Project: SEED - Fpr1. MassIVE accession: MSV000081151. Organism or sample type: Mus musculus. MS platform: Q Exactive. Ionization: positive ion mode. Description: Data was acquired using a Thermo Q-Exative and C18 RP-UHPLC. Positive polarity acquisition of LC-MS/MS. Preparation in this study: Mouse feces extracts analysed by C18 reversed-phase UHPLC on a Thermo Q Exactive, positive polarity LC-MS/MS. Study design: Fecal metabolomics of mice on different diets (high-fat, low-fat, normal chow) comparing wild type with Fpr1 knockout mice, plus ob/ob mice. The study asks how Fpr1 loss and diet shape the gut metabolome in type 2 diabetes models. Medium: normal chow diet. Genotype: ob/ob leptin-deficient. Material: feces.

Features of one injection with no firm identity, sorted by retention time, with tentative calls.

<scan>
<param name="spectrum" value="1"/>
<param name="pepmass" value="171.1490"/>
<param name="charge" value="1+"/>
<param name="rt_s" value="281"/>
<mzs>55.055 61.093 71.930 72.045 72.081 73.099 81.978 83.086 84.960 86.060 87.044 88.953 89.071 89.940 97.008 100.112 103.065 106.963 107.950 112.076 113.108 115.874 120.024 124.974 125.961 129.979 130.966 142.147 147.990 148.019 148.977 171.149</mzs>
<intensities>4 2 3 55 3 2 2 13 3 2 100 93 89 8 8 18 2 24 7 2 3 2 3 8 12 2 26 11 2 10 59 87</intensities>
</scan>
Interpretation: Likely formula C9H18N2O ([M+H]+, ion C9H19N2O+). Much of the strong signal is not assigned to this ion.

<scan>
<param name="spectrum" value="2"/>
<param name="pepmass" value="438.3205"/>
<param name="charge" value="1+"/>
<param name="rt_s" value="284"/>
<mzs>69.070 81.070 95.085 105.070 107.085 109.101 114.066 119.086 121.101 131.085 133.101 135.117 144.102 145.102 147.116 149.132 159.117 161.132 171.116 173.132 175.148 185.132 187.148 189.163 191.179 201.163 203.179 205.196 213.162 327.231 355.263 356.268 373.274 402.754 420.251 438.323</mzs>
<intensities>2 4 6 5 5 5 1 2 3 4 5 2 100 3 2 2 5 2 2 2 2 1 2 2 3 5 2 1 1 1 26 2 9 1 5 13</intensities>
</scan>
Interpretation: Ion formula probably C25H44NO5+. Confidence 0.67.
Peak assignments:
438.323 C25H44NO5+ (precursor)
373.274 C24H37O3+ (CH7NO2 lost)
355.263 C24H35O2+ (CH9NO3 lost)
201.163 C15H21+
159.117 C12H15+
144.102 C7H14NO2+
133.101 C10H13+
131.085 C10H11+
109.101 C8H13+
107.085 C8H11+
105.070 C8H9+
95.085 C7H11+
81.070 C6H9+

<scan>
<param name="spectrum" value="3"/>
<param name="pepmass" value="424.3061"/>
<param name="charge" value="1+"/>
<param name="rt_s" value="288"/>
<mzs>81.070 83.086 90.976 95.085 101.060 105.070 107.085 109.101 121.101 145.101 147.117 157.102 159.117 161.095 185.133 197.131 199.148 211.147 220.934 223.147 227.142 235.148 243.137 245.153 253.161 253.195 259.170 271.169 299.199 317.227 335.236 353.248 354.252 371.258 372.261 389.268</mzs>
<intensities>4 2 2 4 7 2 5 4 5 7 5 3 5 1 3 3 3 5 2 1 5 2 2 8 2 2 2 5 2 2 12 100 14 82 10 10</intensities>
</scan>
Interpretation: Likely 3-Dehydrocholic acid, CC(CCC(=O)O)C1CCC2C3C(O)CC4CC(=O)CCC4(C)C3CC(O)C12C or a close isomer (C24H38O5, [M+NH4]+). Likely class: Steroids and steroid derivatives. Confidence 0.86.
Peak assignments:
389.268 C24H37O4+ (H2O + NH3 lost)
371.258 C24H35O3+ (2 H2O + NH3 lost)
353.248 C24H33O2+ (H9NO3 lost)
335.236 C24H31O+ (H11NO4 lost)
227.142 C16H19O+
211.147 C16H19+
159.117 C12H15+
147.117 C11H15+
145.101 C11H13+
121.101 C9H13+
107.085 C8H11+
101.060 C5H9O2+
95.085 C7H11+
Candidates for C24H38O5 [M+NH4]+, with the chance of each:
0.38 3-Dehydrocholic acid, CC(CCC(=O)O)C1CCC2C3C(O)CC4CC(=O)CCC4(C)C3CC(O)C12C
0.62 not listed

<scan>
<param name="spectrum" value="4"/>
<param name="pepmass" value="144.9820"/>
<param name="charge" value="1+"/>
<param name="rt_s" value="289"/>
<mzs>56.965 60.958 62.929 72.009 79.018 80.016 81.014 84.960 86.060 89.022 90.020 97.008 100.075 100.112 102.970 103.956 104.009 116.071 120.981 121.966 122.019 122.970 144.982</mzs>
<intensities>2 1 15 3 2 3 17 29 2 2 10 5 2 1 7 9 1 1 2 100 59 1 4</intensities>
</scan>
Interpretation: Likely inorganic or metal-containing ion. Confidence 0.80.

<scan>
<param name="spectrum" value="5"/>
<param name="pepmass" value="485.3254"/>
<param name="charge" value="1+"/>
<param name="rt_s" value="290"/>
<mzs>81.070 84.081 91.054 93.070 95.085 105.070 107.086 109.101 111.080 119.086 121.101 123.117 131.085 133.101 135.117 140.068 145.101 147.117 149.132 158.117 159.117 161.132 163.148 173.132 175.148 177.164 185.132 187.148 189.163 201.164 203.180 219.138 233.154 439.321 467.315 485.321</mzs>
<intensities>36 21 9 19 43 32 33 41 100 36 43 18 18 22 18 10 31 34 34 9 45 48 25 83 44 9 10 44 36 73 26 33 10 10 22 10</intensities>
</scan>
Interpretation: Losses from the precursor: H2O to 467.315. By mass alone: 173.132 C13H17+, 163.148 C12H19+, 161.132 C12H17+, 159.117 C12H15+, 158.117 C8H16NO2+, 149.132 C11H17+, 147.117 C11H15+, 145.101 C11H13+, 135.117 C10H15+, 133.101 C10H13+, 131.085 C10H11+, 123.117 C9H15+, 121.101 C9H13+, 119.086 C9H11+, 111.080 C7H11O+, 109.101 C8H13+, 107.086 C8H11+, 105.070 C8H9+, 95.085 C7H11+, 93.070 C7H9+, 91.054 C7H7+, 84.081 C5H10N+, 81.070 C6H9+. Commonly read as 84.081 (lysine or pipecolate immonium), though other structures fit. Formula: undetermined. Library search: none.

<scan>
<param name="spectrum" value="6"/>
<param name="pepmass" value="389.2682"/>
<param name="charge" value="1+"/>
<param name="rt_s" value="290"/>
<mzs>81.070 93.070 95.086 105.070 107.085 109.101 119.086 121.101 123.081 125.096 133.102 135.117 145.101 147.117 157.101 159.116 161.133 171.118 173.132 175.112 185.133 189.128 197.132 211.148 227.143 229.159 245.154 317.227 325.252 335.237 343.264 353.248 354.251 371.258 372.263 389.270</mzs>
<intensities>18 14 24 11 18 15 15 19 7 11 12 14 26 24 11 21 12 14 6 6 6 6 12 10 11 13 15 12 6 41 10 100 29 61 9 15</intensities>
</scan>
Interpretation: Likely CC(CCC(=O)O)C1CCC2C3C(O)C(O)C4CC(O)CCC4(C)C3CC(O)C12C or a close isomer (C24H40O6, [M+H-2H2O]+). Likely class: Steroids and steroid derivatives. Confidence 0.82.
Peak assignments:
389.270 C24H37O4+ (precursor)
371.258 C24H35O3+ (H2O lost)
353.248 C24H33O2+ (2 H2O lost)
343.264 C23H35O2+ (CH2O2 lost)
335.237 C24H31O+ (3 H2O lost)
325.252 C23H33O+ (CH2O2 + H2O lost)
317.227 C24H29+ (H8O4 lost)
245.154 C16H21O2+
229.159 C16H21O+
227.143 C16H19O+
211.148 C16H19+
197.132 C15H17+
189.128 C13H17O+
185.133 C14H17+
175.112 C12H15O+
173.132 C13H17+
171.118 C13H15+
161.133 C12H17+
159.116 C12H15+
157.101 C12H13+
147.117 C11H15+
145.101 C11H13+
135.117 C10H15+
133.102 C10H13+
125.096 C8H13O+
123.081 C8H11O+
121.101 C9H13+
119.086 C9H11+
109.101 C8H13+
107.085 C8H11+
105.070 C8H9+
95.086 C7H11+
93.070 C7H9+
81.070 C6H9+
Candidates, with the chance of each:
0.11 3beta,7alpha,12alpha-Trihydroxychol-5-en-24-oic Acid, CC(CCC(=O)O)C1CCC2C3C(O)C=C4CC(O)CCC4(C)C3CC(O)C12C as [M+H-H2O]+
0.05 CC(CCC(=O)O)C1CCC2C3C(O)C(O)C4CC(O)CCC4(C)C3CC(O)C12C as [M+H-2H2O]+
0.04 CC(CCC(=O)O)C1CCC2C3C(=O)C(O)C4CC(O)CCC4(C)C3CCC12C as [M+H-H2O]+
0.80 not listed

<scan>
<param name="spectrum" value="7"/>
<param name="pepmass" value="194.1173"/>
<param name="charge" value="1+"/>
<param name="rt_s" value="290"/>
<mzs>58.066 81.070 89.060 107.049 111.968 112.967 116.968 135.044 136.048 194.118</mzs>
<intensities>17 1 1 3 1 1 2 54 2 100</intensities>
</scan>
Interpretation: [M]+ of C11H16NO2; best candidate, uncertain: (4-carboxyphenyl)methyl-trimethylazanium, C[N+](C)(C)Cc1ccc(C(=O)O)cc1. Confidence 0.58.
Peak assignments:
194.118 C11H16NO2+ (precursor)
135.044 C8H7O2+ (C3H9N lost)
107.049 C7H7O+ (C4H9NO lost)
58.066 C3H8N+
Candidates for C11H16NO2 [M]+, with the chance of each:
0.58 (4-carboxyphenyl)methyl-trimethylazanium, C[N+](C)(C)Cc1ccc(C(=O)O)cc1
0.06 (3-carboxyphenyl)methyl-trimethylazanium, C[N+](C)(C)Cc1cccc(C(=O)O)c1
0.36 not listed

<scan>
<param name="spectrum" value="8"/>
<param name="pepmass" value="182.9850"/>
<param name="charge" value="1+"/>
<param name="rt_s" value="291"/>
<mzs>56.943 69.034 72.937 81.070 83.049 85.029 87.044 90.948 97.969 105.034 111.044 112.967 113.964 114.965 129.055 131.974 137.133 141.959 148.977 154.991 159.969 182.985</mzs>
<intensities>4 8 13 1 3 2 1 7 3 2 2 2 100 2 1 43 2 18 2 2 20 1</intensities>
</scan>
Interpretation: Likely inorganic or metal-containing ion. Confidence 0.80.

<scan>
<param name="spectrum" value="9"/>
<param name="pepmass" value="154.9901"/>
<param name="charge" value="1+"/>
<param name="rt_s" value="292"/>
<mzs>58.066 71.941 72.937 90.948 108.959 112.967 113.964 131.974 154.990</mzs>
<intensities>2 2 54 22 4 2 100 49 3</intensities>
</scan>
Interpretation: Likely inorganic or metal-containing ion. Confidence 0.80.

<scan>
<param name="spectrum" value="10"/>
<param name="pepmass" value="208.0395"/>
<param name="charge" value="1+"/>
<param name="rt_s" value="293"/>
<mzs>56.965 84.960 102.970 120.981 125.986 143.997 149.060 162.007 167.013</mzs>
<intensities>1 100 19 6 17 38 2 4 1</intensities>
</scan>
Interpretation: Likely calcium adduct ion: CaC7H10N3O2+. Confidence 0.80.

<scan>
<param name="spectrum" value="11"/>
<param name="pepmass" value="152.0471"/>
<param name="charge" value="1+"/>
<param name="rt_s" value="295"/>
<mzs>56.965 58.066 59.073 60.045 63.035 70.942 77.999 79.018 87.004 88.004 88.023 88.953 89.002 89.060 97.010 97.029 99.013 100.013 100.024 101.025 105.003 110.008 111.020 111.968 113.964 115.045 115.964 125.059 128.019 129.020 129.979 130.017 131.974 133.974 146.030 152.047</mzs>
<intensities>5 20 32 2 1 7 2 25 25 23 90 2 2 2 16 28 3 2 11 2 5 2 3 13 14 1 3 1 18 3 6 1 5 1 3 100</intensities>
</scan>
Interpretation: The ion is C6H11KNO+. Another ion of the same compound would help confirm this. Much of the strong signal is not assigned to this ion.

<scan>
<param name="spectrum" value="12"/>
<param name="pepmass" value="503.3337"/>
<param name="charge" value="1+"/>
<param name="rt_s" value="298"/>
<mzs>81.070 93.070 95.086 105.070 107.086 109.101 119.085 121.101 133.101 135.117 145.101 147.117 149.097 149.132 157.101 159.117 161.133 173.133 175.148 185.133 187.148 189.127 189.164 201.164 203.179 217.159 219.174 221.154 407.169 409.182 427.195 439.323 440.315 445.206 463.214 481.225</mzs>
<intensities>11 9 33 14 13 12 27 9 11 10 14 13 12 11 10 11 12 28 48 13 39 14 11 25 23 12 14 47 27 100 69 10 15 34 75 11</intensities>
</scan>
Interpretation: The ion is C30H47O6+. Confidence 0.91.
Peak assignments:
440.315 C25H44O6+•
221.154 C14H21O2+
219.174 C15H23O+
217.159 C15H21O+
203.179 C15H23+
201.164 C15H21+
189.164 C14H21+
189.127 C13H17O+
187.148 C14H19+
185.133 C14H17+
175.148 C13H19+
173.133 C13H17+
161.133 C12H17+
159.117 C12H15+
157.101 C12H13+
149.132 C11H17+
149.097 C10H13O+
147.117 C11H15+
145.101 C11H13+
135.117 C10H15+
133.101 C10H13+
121.101 C9H13+
119.085 C9H11+
109.101 C8H13+
107.086 C8H11+
105.070 C8H9+
95.086 C7H11+
93.070 C7H9+
81.070 C6H9+

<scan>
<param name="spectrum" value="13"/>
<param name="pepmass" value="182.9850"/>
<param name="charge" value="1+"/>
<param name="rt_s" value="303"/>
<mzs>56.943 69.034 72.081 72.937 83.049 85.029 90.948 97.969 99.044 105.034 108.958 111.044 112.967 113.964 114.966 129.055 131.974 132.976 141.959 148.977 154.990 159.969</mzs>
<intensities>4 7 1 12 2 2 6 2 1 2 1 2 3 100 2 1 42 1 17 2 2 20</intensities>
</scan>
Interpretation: Likely inorganic or metal-containing ion. Confidence 0.80.

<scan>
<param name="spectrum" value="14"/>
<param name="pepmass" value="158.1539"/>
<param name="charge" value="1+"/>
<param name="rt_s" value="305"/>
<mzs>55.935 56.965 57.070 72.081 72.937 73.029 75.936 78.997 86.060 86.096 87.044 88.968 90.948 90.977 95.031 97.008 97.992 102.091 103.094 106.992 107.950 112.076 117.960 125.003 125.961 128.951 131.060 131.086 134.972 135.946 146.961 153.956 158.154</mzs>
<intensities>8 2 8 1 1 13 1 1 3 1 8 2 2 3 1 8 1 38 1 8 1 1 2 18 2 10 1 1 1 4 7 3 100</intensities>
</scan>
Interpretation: Likely formula C9H19NO ([M+H]+, ion C9H20NO+).

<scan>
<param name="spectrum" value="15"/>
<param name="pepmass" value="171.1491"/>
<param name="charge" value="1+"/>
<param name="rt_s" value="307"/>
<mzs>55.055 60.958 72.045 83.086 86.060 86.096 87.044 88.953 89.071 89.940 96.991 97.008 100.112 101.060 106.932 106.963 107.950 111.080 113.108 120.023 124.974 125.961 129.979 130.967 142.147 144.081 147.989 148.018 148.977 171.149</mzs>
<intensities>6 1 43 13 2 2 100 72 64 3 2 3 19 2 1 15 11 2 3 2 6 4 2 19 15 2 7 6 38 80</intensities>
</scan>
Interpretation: Likely formula C9H18N2O ([M+H]+, ion C9H19N2O+). Much of the strong signal is not assigned to this ion.

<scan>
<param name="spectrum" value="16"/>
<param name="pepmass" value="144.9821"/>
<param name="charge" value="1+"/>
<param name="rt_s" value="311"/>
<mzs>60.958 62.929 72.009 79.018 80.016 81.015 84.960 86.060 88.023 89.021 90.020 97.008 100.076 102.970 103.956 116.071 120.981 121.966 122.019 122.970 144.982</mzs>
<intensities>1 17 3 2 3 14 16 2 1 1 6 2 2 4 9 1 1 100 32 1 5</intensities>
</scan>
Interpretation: Likely inorganic or metal-containing ion. Confidence 0.80.
